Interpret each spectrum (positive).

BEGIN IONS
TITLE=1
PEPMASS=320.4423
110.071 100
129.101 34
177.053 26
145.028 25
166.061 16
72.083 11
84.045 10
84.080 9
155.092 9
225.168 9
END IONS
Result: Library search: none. No confident formula. By mass alone: 84.080 C5H10N+, 84.045 C4H6NO+. Retention time: 136 s.

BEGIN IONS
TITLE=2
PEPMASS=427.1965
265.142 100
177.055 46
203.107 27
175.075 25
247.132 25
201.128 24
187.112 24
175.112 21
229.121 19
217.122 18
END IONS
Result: C21H31O9+; most likely C21H30O9 as [M+H]+. No structure assigned. A better scan would help confirm this. (p = 0.78). Retention time: 113 s.
Annotated peaks: 265.142 C15H21O4+; 247.132 C15H19O3+; 229.121 C15H17O2+; 217.122 C14H17O2+; 203.107 C13H15O2+; 201.128 C14H17O+; 187.112 C13H15O+; 177.055 C10H9O3+; 175.112 C12H15O+; 175.075 C11H11O2+

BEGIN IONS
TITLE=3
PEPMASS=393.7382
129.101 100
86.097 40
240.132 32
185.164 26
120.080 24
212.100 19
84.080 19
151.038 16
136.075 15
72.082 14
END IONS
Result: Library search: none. No confident formula. By mass alone: 86.097 C5H12N+, 84.080 C5H10N+. Possible markers: 86.097 (leucine or isoleucine immonium), 84.080 (lysine or pipecolate immonium). Retention time: 159 s.

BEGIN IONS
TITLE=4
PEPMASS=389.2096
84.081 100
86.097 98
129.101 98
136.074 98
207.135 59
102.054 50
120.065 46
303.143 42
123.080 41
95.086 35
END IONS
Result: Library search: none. No confident formula. By mass alone: 120.065 C4H10NO3+, 102.054 C4H8NO2+, 95.086 C7H11+, 86.097 C5H12N+, 84.081 C5H10N+. Possible markers: 86.097 (leucine or isoleucine immonium), 84.081 (lysine or pipecolate immonium). Retention time: 165 s.

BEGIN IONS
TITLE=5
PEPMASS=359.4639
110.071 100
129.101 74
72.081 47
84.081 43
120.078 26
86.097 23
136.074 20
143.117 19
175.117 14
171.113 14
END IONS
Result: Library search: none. No confident formula. By mass alone: 110.071 C5H8N3+, 86.097 C5H12N+, 84.081 C5H10N+, 72.081 C4H10N+. Possible markers: 110.071 (histidine immonium), 86.097 (leucine or isoleucine immonium), 84.081 (lysine or pipecolate immonium). Retention time: 162 s.

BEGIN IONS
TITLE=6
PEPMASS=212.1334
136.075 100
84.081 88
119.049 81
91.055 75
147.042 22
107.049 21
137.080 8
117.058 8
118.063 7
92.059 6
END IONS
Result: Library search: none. No confident formula. Retention time: 139 s.

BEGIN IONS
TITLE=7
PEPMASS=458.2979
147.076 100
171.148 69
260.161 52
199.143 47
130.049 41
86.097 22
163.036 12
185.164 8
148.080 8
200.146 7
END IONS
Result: [M+H]+ of C21H39N5O6; a weak lead is CCC(C)C(NC(=O)C(NC(=O)C(N)C(C)C)C(C)C)C(=O)NC(CCC(N)=O)C(=O)O or something close to it. (p = 0.52). Retention time: 132 s.
Chance of each structure for C21H39N5O6 [M+H]+: CCC(C)C(NC(=O)C(NC(=O)C(N)C(C)C)C(C)C)C(=O)NC(CCC(N)=O)C(=O)O (30%); CC(C)CC(NC(=O)C(NC(=O)C(N)C(C)C)C(C)C)C(=O)NC(CCC(N)=O)C(=O)O (in silico) (11%); not listed (59%)
Annotated peaks: 260.161 C11H22N3O4+; 199.143 C10H19N2O2+; 185.164 C10H21N2O+; 171.148 C9H19N2O+; 163.036 C7H5N3O2+•; 147.076 C5H11N2O3+; 130.049 C5H8NO3+; 86.097 C5H12N+

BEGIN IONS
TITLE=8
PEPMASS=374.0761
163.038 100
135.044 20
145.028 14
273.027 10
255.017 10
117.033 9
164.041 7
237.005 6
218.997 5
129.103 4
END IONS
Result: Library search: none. Tentative formulas, best first: C15H15F3N3O3S+ (score 0.68, explains 95%). The first would be C15H14F3N3O3S as [M+H]+. Assuming C15H15F3N3O3S+: fragment formulas: 145.028 C9H5O2+, 135.044 C8H7O2+, 117.033 C8H5O+. Retention time: 132 s.

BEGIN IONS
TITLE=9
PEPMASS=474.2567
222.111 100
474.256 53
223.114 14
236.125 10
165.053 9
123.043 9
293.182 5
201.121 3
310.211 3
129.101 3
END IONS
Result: Likely Di-dihydrocaffeoyl spermidine, O=C(CCc1ccc(O)c(O)c1)NCCCCNCCCNC(=O)CCc1ccc(O)c(O)c1 (C25H35N3O6, [M+H]+). Class: Phenols. (p = 0.79). Retention time: 163 s.
Chance of each structure for C25H35N3O6 [M+H]+: Di-dihydrocaffeoyl spermidine, O=C(CCc1ccc(O)c(O)c1)NCCCCNCCCNC(=O)CCc1ccc(O)c(O)c1 (79%); NCCCCN(CCCNC(=O)CCc1ccc(O)c(O)c1)C(=O)CCc1ccc(O)c(O)c1 (6%); NCCCNCCCCN(C(=O)CCc1ccc(O)c(O)c1)C(=O)CCc1ccc(O)c(O)c1 (3%); NCCCN(CCCCNC(=O)CCc1ccc(O)c(O)c1)C(=O)CCc1ccc(O)c(O)c1 (3%); not listed (9%)
Annotated peaks: 474.256 C25H36N3O6+ (precursor); 222.111 C12H16NO3+ (*CCCNC(=O)CCc1ccc(O)c(O)c1); 123.043 C7H7O2+ (*Cc1ccc(O)c(O)c1)

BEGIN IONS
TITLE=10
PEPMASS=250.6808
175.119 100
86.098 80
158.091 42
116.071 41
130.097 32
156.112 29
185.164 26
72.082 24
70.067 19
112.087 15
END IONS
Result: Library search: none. No confident formula. Retention time: 144 s.

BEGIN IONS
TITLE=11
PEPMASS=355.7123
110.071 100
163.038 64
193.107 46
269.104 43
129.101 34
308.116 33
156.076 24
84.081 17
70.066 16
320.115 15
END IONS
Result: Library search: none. No confident formula. By mass alone: 84.081 C5H10N+, 70.066 C4H8N+. Possible markers: 84.081 (lysine or pipecolate immonium), 70.066 (proline immonium). Retention time: 158 s.

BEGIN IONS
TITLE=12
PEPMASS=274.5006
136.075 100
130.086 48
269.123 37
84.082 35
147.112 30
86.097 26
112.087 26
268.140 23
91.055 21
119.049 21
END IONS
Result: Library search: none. No confident formula. Retention time: 145 s.

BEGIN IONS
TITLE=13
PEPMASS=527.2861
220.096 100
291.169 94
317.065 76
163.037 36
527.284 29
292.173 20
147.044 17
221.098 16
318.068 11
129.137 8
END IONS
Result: Tentatively O=C(C=Cc1ccc(O)c(O)c1)NCCCNCCCCNCCCNC(=O)C=Cc1ccc(O)c(O)c1 (C28H38N4O6, [M+H]+). Class: Cinnamic acids and derivatives. (p = 0.60). Retention time: 153 s.
Chance of each structure for C28H38N4O6 [M+H]+: O=C(C=Cc1ccc(O)c(O)c1)NCCCNCCCCNCCCNC(=O)C=Cc1ccc(O)c(O)c1 (60%); NCCCNCCCCN(CCCNC(=O)C=Cc1ccc(O)c(O)c1)C(=O)C=Cc1ccc(O)c(O)c1 (4%); NCCCN(CCCCN(CCCN)C(=O)C=Cc1ccc(O)c(O)c1)C(=O)C=Cc1ccc(O)c(O)c1 (4%); not listed (32%)
Annotated peaks: 527.284 C28H39N4O6+ (precursor); 317.065 C14H11N3O6+•; 291.169 C16H23N2O3+; 220.096 C12H14NO3+; 163.037 C7H5N3O2+•; 147.044 C9H7O2+

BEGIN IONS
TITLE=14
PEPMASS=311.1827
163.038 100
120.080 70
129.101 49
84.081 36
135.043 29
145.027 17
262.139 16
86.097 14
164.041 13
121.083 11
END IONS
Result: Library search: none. No confident formula. By mass alone: 86.097 C5H12N+, 84.081 C5H10N+. Possible markers: 84.081 (lysine or pipecolate immonium). Retention time: 157 s.

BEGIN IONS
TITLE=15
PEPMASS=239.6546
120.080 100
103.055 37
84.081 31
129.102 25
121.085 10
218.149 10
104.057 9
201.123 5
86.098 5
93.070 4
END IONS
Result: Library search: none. No confident formula. Retention time: 109 s.

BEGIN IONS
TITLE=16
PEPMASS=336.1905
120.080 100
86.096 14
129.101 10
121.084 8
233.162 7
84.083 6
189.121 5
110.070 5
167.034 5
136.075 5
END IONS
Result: [M+H]+ of C17H25N3O4; a weak lead is Phe-Ile-Gly, CCC(C)C(NC(=O)C(N)Cc1ccccc1)C(=O)NCC(=O)O or something close to it. (p = 0.52). Retention time: 155 s.
Chance of each structure for C17H25N3O4 [M+H]+: Phe-Leu-Gly, CC(C)CC(NC(=O)C(N)Cc1ccccc1)C(=O)NCC(=O)O (11%); Phe-Ile-Gly, CCC(C)C(NC(=O)C(N)Cc1ccccc1)C(=O)NCC(=O)O (10%); not listed (79%)
Annotated peaks: 167.034 C8H7O4+; 136.075 C8H10NO+; 110.070 C5H8N3+; 86.096 C5H12N+

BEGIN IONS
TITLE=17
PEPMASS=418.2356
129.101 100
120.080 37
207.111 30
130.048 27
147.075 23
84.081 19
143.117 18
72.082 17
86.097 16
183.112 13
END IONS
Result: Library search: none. No confident formula. By mass alone: 147.075 C5H11N2O3+, 86.097 C5H12N+, 84.081 C5H10N+. Possible markers: 86.097 (leucine or isoleucine immonium), 84.081 (lysine or pipecolate immonium). Retention time: 158 s.

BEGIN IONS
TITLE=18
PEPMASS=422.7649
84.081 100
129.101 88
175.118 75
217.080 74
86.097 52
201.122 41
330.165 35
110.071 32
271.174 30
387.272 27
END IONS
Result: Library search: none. No confident formula. By mass alone: 86.097 C5H12N+, 84.081 C5H10N+. Possible markers: 86.097 (leucine or isoleucine immonium), 84.081 (lysine or pipecolate immonium). Retention time: 155 s.

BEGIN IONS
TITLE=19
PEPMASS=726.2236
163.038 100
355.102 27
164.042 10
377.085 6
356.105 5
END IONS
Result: [2M+NH4]+ of C16H18O9; a weak lead is Chlorogenic Acid, O=C(C=Cc1ccc(O)c(O)c1)OC1CC(O)(C(=O)O)CC(O)C1O or something close to it. This ion alone may not settle the call. (p = 0.52). Retention time: 123 s.
Annotated peaks: 377.085 C18H17O9+; 355.102 C16H19O9+; 163.038 C9H7O3+

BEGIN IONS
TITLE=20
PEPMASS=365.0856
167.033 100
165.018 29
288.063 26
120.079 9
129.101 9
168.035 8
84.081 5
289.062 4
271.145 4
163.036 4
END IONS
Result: Tentative composition C17H17O9+. (p = 0.67). Retention time: 149 s.
Annotated peaks: 288.063 C15H12O6+•; 167.033 C8H7O4+; 165.018 C8H5O4+

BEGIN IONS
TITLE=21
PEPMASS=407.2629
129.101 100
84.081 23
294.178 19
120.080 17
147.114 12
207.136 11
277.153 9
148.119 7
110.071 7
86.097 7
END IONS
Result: [M+H]+ of C21H34N4O4; a weak lead is Lys-Phe-Leu, CC(C)CC(NC(=O)C(Cc1ccccc1)NC(=O)C(N)CCCCN)C(=O)O or something close to it. Class: Polypeptides. (p = 0.52). Retention time: 164 s.
Annotated peaks: 277.153 C15H21N2O3+; 207.136 C11H17N3O+•; 110.071 C5H8N3+; 86.097 C5H12N+; 84.081 C5H10N+

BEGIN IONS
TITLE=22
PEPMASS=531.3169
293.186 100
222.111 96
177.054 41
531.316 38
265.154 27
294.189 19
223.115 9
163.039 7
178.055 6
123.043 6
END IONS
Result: Likely Kukoamine A, O=C(CCc1ccc(O)c(O)c1)NCCCNCCCCNCCCNC(=O)CCc1ccc(O)c(O)c1 (C28H42N4O6, [M+H]+). Class: Phenols. (p = 0.80). Retention time: 120 s.
Chance of each structure for C28H42N4O6 [M+H]+: Kukoamine A, O=C(CCc1ccc(O)c(O)c1)NCCCNCCCCNCCCNC(=O)CCc1ccc(O)c(O)c1 (80%); Kukoamine B, NCCCN(CCCCNCCCNC(=O)CCc1ccc(O)c(O)c1)C(=O)CCc1ccc(O)c(O)c1 (14%); not listed (6%)
Annotated peaks: 531.316 C28H43N4O6+ (precursor); 293.186 C16H25N2O3+ (*CCCCNCCCNC(=O)CCc1ccc(O)c(O)c1); 265.154 C14H21N2O3+ (*CCNCCCNC(=O)CCc1ccc(O)c(O)c1); 222.111 C12H16NO3+ (*CCCNC(=O)CCc1ccc(O)c(O)c1); 177.054 C10H9O3+; 163.039 C9H7O3+

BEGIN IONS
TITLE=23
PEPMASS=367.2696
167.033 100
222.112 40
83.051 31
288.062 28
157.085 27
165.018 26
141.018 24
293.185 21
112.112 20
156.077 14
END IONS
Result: Likely NCCCNCCCCNCCCNC(=O)CCc1ccc(O)c(O)c1 (C19H34N4O3, [M+H]+). (p = 0.72). Retention time: 138 s.
Chance of each structure for C19H34N4O3 [M+H]+: NCCCNCCCCNCCCNC(=O)CCc1ccc(O)c(O)c1 (72%); not listed (28%)
Annotated peaks: 293.185 C16H25N2O3+ (*CCCCNCCCNC(=O)CCc1ccc(O)c(O)c1); 222.112 C12H16NO3+ (*CCCNC(=O)CCc1ccc(O)c(O)c1); 167.033 C6H5N3O3+•; 157.085 C8H13O3+; 156.077 C6H10N3O2+; 141.018 C4H3N3O3+•; 112.112 C7H14N+

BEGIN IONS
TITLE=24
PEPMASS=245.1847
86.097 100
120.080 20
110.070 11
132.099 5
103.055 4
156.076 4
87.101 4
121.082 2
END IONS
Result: [M+H]+ of C12H24N2O3; probably H-Ile-Leu-OH, CCC(C)C(N)C(=O)NC(CC(C)C)C(=O)O or a near isomer. Class: Carboxylic acids and derivatives. (p = 0.78). Retention time: 157 s.
Chance of each structure for C12H24N2O3 [M+H]+: Leucylleucine, CC(C)CC(N)C(=O)NC(CC(C)C)C(=O)O (30%); H-Leu-Ile-OH, CCC(C)C(NC(=O)C(N)CC(C)C)C(=O)O (8%); H-Ile-Leu-OH, CCC(C)C(N)C(=O)NC(CC(C)C)C(=O)O (6%); Isoleucylisoleucine, CCC(C)C(N)C(=O)NC(C(=O)O)C(C)CC (4%); not listed (52%)
Annotated peaks: 86.097 C5H12N+

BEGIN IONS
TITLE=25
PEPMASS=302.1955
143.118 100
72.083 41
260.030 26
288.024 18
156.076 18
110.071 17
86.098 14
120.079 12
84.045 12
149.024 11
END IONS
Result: Tentative composition C15H28NO5+. The call may need more than this one scan. Some main peaks are unassigned, so the spectrum may be mixed. Retention time: 145 s.

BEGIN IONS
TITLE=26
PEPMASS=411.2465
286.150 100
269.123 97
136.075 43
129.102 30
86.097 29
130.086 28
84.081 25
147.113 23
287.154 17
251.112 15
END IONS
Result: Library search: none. No confident formula. By mass alone: 86.097 C5H12N+, 84.081 C5H10N+. Possible markers: 86.097 (leucine or isoleucine immonium), 84.081 (lysine or pipecolate immonium). Retention time: 146 s.

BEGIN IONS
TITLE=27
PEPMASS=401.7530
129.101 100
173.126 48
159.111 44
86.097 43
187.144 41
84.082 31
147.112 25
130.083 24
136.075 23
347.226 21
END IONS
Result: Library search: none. No confident formula. By mass alone: 147.112 C6H15N2O2+, 86.097 C5H12N+, 84.082 C5H10N+. Possible markers: 86.097 (leucine or isoleucine immonium), 84.082 (lysine or pipecolate immonium). Retention time: 162 s.

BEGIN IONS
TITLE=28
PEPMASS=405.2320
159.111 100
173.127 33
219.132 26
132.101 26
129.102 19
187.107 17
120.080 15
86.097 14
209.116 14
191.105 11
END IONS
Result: C17H33N4O7+; most likely C17H32N4O7 as [M+H]+. No structure assigned. Retention time: 162 s.

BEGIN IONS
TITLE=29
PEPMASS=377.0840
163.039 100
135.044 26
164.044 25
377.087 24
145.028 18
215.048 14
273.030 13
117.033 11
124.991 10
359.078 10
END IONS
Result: Tentatively Chlorogenic Acid, O=C(C=Cc1ccc(O)c(O)c1)OC1CC(O)(C(=O)O)CC(O)C1O (C16H18O9, [M+Na]+). (p = 0.54). Retention time: 130 s.
Chance of each structure for C16H18O9 [M+Na]+: Chlorogenic Acid, O=C(C=Cc1ccc(O)c(O)c1)OC1CC(O)(C(=O)O)CC(O)C1O (54%); Cryptochlorogenic acid, O=C(C=Cc1ccc(O)c(O)c1)OC1C(O)CC(O)(C(=O)O)CC1O (13%); 1-Caffeoylquinic acid, O=C(C=Cc1ccc(O)c(O)c1)OC1(C(=O)O)CC(O)C(O)C(O)C1 (5%); not listed (28%)
Annotated peaks: 377.087 C16H18NaO9+ (precursor); 163.039 C9H7O3+; 145.028 C9H5O2+; 135.044 C8H7O2+; 117.033 C8H5O+

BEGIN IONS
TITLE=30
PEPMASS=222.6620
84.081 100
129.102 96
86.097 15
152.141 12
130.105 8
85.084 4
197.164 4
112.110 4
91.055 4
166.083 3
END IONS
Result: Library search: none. No confident formula. Retention time: 152 s.

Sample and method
Source: Solanum tuberosum
Mass spectrometer: maXis
Preparation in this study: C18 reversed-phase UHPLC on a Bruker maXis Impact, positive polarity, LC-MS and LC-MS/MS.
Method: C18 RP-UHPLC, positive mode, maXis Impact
Title: Food potato 2018
